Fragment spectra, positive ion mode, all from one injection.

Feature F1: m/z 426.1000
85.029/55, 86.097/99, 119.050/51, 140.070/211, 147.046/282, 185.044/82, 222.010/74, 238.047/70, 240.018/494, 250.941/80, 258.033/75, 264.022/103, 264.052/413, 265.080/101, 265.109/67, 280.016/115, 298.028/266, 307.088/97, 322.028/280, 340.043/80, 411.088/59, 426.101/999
Tentative composition C16H21NNaO11+. A better scan would help confirm this. Eluted at 1.8 min.

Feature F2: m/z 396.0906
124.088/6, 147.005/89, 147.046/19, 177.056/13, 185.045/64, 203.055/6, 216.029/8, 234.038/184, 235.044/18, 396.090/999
[M+Na]+ of C15H19NO10; a weak lead is DIMBOA + O-Hex, COc1ccc2c(c1)OC(OC1OC(CO)C(O)C(O)C1O)C(=O)N2O or something close to it. Estimated probability 0.52. Eluted at 1.8 min.
Annotated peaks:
- 396.090: precursor
- 235.044: C8H11O8+
- 234.038: C9H9NNaO5+
- 216.029: C11H6NO4+
- 185.045: C8H9O5+
- 147.005: C6H4NaO3+
Structure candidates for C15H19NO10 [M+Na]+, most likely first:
- DIMBOA + O-Hex, COc1ccc2c(c1)OC(OC1OC(CO)C(O)C(O)C1O)C(=O)N2O (52%)
- O=C1C(OC2OC(CO)C(O)C(O)C2O)Oc2cc(CO)ccc2N1O (5%)
- COC(=O)CC(C=CC(=O)O)=C(C#N)OC1OC(CO)C(O)C(O)C1O (3%)
- something else (40%)

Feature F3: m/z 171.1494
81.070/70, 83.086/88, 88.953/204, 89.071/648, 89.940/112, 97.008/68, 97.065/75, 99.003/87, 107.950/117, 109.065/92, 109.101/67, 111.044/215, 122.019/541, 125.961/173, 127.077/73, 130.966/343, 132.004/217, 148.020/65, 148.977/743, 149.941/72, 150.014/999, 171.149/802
Tentative composition C9H19N2O+. The call may need more than this one scan. Some main peaks are unassigned, so the spectrum may be mixed. Eluted at 1.8 min.

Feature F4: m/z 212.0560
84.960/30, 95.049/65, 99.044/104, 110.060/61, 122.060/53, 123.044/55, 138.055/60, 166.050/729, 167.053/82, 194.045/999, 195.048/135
Tentatively DIMBOA, COc1ccc2c(c1)OC(O)C(=O)N2O (C9H9NO5, [M+H]+). Estimated probability 0.56. Eluted at 1.8 min.
Annotated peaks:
- 194.045: C9H8NO4+ (H2O lost)
- 166.050: C8H8NO3+ (CH2O2 lost)
- 138.055: C7H8NO2+ (C2H2O3 lost)
- 123.044: C7H7O2+ (C2H3NO3 lost)
- 122.060: C7H8NO+ (C2H2O4 lost)
- 110.060: C6H8NO+
- 99.044: C5H7O2+
- 95.049: C6H7O+
Structure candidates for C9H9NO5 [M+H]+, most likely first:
- DIMBOA, COc1ccc2c(c1)OC(O)C(=O)N2O (56%)
- N-hydroxy-N-(2-hydroxy-4-methoxyphenyl)-2-oxoacetamide, COc1ccc(N(O)C(=O)C=O)c(O)c1 (4%)
- something else (40%)

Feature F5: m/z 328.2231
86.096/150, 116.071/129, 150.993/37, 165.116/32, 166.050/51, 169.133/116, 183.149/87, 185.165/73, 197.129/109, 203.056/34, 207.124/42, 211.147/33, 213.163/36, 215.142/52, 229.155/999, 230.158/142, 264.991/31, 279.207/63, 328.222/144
[M+H]+ of C16H29N3O4; a weak lead is Diprotin B, CC(C)CC(NC(=O)C1CCCN1C(=O)C(N)C(C)C)C(=O)O or something close to it. Estimated probability 0.52. Eluted at 1.8 min.
Annotated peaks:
- 328.222: precursor
- 229.155: C11H21N2O3+ (C5H9NO lost)
- 215.142: C15H19O+
- 197.129: C10H17N2O2+
- 185.165: C10H21N2O+
- 183.149: C10H19N2O+
- 169.133: C9H17N2O+
- 166.050: C8H8NO3+
- 116.071: C5H10NO2+
- 86.096: C5H12N+
Structure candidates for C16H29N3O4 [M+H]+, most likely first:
- CCC(C)C(NC(=O)C1CCCN1C(=O)C(N)C(C)C)C(=O)O (26%)
- Diprotin B, CC(C)CC(NC(=O)C1CCCN1C(=O)C(N)C(C)C)C(=O)O (24%)
- something else (50%)

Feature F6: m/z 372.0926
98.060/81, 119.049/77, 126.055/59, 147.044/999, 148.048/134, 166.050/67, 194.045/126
Tentative composition C15H18NO10+. Estimated probability 0.52. Eluted at 1.8 min.
Annotated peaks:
- 194.045: C9H8NO4+
- 166.050: C8H8NO3+
- 147.044: C9H7O2+
- 126.055: C6H8NO2+
- 119.049: C8H7O+
- 98.060: C5H8NO+
Structure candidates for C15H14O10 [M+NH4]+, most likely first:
- O=C(O)CC(O)(C(=O)O)C(OC(=O)C=Cc1ccc(O)cc1)C(=O)O (30%)
- something else (70%)

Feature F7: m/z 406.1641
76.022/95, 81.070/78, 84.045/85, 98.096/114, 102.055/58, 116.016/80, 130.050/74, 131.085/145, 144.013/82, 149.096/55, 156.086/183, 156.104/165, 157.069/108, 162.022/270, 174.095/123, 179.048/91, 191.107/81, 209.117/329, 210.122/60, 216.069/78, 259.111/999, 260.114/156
C16H28N3O7S+; most likely C16H27N3O7S as [M+H]+. No structure assigned. Likely class: Carboxylic acids and derivatives. A better scan would help confirm this. Estimated probability 0.82. Eluted at 1.8 min.
Annotated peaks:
- 259.111: C11H19N2O3S+
- 216.069: C9H14NO3S+
- 209.117: C12H17O3+
- 191.107: C12H15O2+
- 174.095: C8H16NOS+
- 162.022: C5H8NO3S+
- 157.069: C8H13OS+
- 149.096: C10H13O+
- 144.013: CH6NO7+
- 131.085: C10H11+
- 130.050: C5H8NO3+
- 116.016: C4H6NOS+
- 102.055: C4H8NO2+
- 98.096: C6H12N+
- 84.045: C4H6NO+
- 81.070: C6H9+
- 76.022: C2H6NS+
Structure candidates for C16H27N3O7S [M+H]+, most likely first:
- CCCC(CC=O)SCC(NC(=O)CCC(N)C(=O)O)C(=O)NCC(=O)O (30%)
- something else (70%)

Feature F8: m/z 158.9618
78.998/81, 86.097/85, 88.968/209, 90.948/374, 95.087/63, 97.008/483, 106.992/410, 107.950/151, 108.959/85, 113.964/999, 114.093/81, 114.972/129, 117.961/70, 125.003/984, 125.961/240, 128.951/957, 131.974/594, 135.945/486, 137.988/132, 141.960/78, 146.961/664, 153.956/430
Reads as inorganic or metal-containing ion. Estimated probability 0.80. Eluted at 1.9 min.

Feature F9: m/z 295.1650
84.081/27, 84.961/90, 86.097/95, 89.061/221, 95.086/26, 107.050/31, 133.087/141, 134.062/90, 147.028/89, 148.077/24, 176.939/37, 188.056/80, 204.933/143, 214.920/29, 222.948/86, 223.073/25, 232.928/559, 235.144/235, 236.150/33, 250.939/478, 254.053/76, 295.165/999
The ion is C15H23N2O4+. A better scan would help confirm this. Eluted at 1.9 min.

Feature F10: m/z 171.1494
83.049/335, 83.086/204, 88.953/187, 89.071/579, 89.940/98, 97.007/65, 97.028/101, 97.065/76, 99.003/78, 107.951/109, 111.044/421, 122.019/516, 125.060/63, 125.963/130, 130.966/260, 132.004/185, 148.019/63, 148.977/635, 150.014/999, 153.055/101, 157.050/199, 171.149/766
Tentative composition C9H19N2O+. The call may need more than this one scan. Some main peaks are unassigned, so the spectrum may be mixed. Eluted at 1.9 min.

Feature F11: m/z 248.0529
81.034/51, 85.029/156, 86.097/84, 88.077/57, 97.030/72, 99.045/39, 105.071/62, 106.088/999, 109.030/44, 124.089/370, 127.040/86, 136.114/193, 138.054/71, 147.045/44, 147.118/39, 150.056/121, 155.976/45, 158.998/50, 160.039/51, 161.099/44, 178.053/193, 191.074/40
The ion is C10H11NNaO5+. Another ion of the same compound would help confirm this. Some main peaks are unassigned, so the spectrum may be mixed. Eluted at 1.9 min.

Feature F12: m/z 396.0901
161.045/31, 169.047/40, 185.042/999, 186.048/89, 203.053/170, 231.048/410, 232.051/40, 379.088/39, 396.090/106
[M+Na]+ of C15H19NO10; probably DIMBOA + O-Hex, COc1ccc2c(c1)OC(OC1OC(CO)C(O)C(O)C1O)C(=O)N2O or a near isomer. Estimated probability 0.86. Eluted at 2.0 min.
Annotated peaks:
- 396.090: precursor
- 231.048: C7H12NaO7+
- 203.053: C6H12NaO6+
- 185.042: C6H10NaO5+
Structure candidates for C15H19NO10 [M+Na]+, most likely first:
- DIMBOA + O-Hex, COc1ccc2c(c1)OC(OC1OC(CO)C(O)C(O)C1O)C(=O)N2O (86%)
- something else (14%)

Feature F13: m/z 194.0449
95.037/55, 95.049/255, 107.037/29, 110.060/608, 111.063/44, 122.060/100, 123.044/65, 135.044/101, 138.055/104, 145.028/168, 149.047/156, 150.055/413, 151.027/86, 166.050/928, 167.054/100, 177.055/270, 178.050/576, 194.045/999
The ion is C9H8NO4+. Estimated probability 1.00. Eluted at 2.1 min.
Annotated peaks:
- 194.045: precursor
- 166.050: C8H8NO3+ (CO lost)
- 150.055: C8H8NO2+ (CO2 lost)
- 149.047: C8H7NO2+•
- 138.055: C7H8NO2+ (C2O2 lost)
- 135.044: C8H7O2+ (CHNO2 lost)
- 123.044: C7H7O2+ (C2HNO2 lost)
- 122.060: C7H8NO+ (C2O3 lost)
- 110.060: C6H8NO+ (C3O3 lost)
- 95.049: C6H7O+ (C3HNO3 lost)
Structure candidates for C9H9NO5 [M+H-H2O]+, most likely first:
- DIMBOA, COc1ccc2c(c1)OC(O)C(=O)N2O (30%)
- something else (70%)

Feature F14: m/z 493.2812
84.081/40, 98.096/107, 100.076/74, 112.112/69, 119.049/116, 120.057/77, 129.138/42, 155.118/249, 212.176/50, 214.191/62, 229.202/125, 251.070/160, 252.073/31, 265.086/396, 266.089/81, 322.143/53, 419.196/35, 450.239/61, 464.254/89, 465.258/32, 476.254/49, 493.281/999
[M+H]+ of C28H36N4O4; a weak lead is O=C1C2c3cc(ccc3OC2c2ccc(O)cc2)C2CC(O)=NCCCN1CCCCNCCCN2 or something close to it. Likely class: 2-arylbenzofuran flavonoids. Estimated probability 0.52. Eluted at 2.1 min.
Annotated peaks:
- 493.281: precursor
- 476.254: C28H34N3O4+ (NH3 lost)
- 464.254: C27H34N3O4+ (CH3N lost)
- 450.239: C26H32N3O4+ (C2H5N lost)
- 419.196: C25H27N2O4+ (C3H10N2 lost)
- 322.143: C20H20NO3+
- 265.086: C17H13O3+
- 251.070: C16H11O3+
- 229.202: C11H25N4O+
- 214.191: C11H24N3O+
- 212.176: C11H22N3O+
- 155.118: C8H15N2O+
- 129.138: C7H17N2+
- 120.057: C8H8O+•
- 119.049: C8H7O+
- 112.112: C7H14N+
- 100.076: C5H10NO+
- 98.096: C6H12N+
- 84.081: C5H10N+
Structure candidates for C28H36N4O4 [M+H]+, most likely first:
- O=C1C2c3cc(ccc3OC2c2ccc(O)cc2)C2CC(O)=NCCCN1CCCCNCCCN2 (35%)
- O=C1CC2NCCCNCCCCN(CCCN1)C(=O)C=Cc1ccc(O)c(c1)Oc1ccc2cc1 (12%)
- O=C1CC2NCCCNCCCCN(CCCN1)C(=O)C1c3c(cccc32)OC1c1ccc(O)cc1 (11%)
- O=C1CC2NCCCCNCCCN(CCCN1)C(=O)C1c3cc2ccc3OC1c1ccc(O)cc1 (6%)
- something else (36%)

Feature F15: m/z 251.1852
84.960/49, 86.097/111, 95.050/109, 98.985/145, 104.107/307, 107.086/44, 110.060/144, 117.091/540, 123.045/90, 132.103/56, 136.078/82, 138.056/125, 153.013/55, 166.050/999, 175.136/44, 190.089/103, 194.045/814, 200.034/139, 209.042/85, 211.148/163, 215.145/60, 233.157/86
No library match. No formula scored well. Small ions: 104.107 C5H14NO+, 86.097 C5H12N+. Eluted at 2.2 min.

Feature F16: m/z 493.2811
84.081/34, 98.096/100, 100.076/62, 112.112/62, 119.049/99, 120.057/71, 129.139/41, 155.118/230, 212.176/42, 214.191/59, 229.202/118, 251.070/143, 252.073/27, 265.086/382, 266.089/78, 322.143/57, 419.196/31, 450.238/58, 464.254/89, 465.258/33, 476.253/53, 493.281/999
[M+H]+ of C28H36N4O4; a weak lead is O=C1C2c3cc(ccc3OC2c2ccc(O)cc2)C2CC(O)=NCCCN1CCCCNCCCN2 or something close to it. Likely class: 2-arylbenzofuran flavonoids. Estimated probability 0.52. Eluted at 2.2 min.
Annotated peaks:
- 493.281: precursor
- 476.253: C28H34N3O4+ (NH3 lost)
- 464.254: C27H34N3O4+ (CH3N lost)
- 450.238: C26H32N3O4+ (C2H5N lost)
- 419.196: C25H27N2O4+ (C3H10N2 lost)
- 322.143: C20H20NO3+
- 265.086: C17H13O3+
- 251.070: C16H11O3+
- 229.202: C11H25N4O+
- 214.191: C11H24N3O+
- 212.176: C11H22N3O+
- 155.118: C8H15N2O+
- 129.139: C7H17N2+
- 120.057: C8H8O+•
- 119.049: C8H7O+
- 112.112: C7H14N+
- 100.076: C5H10NO+
- 98.096: C6H12N+
- 84.081: C5H10N+
Structure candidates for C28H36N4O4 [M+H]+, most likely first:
- O=C1C2c3cc(ccc3OC2c2ccc(O)cc2)C2CC(O)=NCCCN1CCCCNCCCN2 (35%)
- O=C1CC2NCCCNCCCCN(CCCN1)C(=O)C=Cc1ccc(O)c(c1)Oc1ccc2cc1 (12%)
- O=C1CC2NCCCNCCCCN(CCCN1)C(=O)C1c3c(cccc32)OC1c1ccc(O)cc1 (11%)
- O=C1CC2NCCCCNCCCN(CCCN1)C(=O)C1c3cc2ccc3OC1c1ccc(O)cc1 (6%)
- something else (36%)

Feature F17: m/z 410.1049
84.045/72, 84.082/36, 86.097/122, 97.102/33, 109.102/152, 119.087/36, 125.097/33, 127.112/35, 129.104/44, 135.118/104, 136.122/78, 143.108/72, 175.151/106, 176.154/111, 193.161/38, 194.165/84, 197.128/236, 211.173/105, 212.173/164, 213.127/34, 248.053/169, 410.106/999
Tentative composition C16H21NNaO10+. A better scan would help confirm this. Eluted at 2.2 min.

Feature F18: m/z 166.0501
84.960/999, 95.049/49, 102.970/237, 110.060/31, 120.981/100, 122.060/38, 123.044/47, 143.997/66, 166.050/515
The ion is C8H8NO3+. Possibly formed in the source. Some main peaks are unassigned, so the spectrum may be mixed. Eluted at 2.3 min.

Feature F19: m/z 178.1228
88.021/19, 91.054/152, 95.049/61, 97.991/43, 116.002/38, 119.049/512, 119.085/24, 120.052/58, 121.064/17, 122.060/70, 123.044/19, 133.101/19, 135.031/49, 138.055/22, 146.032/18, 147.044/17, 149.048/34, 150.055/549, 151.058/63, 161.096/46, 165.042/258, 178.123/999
C11H16NO+; most likely C11H15NO as [M+H]+. No structure assigned. Eluted at 2.3 min.

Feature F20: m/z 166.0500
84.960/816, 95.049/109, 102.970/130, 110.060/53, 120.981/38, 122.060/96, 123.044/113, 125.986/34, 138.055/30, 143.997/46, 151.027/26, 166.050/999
The ion is C8H8NO3+. Possibly formed in the source. Eluted at 2.4 min.

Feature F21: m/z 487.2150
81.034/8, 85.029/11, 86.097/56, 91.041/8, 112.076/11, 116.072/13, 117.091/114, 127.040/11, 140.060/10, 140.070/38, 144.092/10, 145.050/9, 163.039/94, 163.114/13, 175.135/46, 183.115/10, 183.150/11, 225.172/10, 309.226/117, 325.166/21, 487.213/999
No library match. No formula scored well. Small ions: 112.076 C6H10NO+, 86.097 C5H12N+, 85.029 C4H5O2+, 81.034 C5H5O+. Eluted at 2.4 min.

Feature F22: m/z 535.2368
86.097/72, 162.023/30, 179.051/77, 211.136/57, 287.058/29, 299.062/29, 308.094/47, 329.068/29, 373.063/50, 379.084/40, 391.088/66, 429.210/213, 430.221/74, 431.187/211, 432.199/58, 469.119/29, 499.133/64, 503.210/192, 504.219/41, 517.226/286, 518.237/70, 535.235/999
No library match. Ranked ion formulas (unconfirmed): C29H35N4O4S+ (score 0.10, explains 85%). Precursor loses H2O to 517.226, CH4O to 503.210. Small ions: 86.097 C5H12N+. Eluted at 2.4 min.

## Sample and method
Organism: Zea mays with Bacillus subtilis
Mass spectrometer: Q-Exactive
Preparation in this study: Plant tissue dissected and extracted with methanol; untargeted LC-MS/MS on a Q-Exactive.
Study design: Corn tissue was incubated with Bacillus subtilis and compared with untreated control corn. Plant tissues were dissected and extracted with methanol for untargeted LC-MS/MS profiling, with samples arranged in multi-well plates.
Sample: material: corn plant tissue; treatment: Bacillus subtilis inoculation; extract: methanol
Dataset: Corn-Bacillus Interaction V
